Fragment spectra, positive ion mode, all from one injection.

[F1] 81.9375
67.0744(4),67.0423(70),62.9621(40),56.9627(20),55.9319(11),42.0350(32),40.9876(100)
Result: Likely inorganic or metal-containing ion.

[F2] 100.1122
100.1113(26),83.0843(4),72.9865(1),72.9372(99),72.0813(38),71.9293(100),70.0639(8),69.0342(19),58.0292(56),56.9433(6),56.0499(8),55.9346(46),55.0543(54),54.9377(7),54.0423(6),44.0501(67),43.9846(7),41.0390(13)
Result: Likely formula C6H13N ([M+H]+, ion C6H14N+). Much of the strong signal is not assigned to this ion.

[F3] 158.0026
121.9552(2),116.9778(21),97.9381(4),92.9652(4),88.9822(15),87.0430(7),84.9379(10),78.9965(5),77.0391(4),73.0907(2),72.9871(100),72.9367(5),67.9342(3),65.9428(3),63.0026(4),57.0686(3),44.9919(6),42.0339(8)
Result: Likely inorganic or metal-containing ion.

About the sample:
Species: Homo sapiens
MS platform: 6545 Q-TOF LC/MS
Data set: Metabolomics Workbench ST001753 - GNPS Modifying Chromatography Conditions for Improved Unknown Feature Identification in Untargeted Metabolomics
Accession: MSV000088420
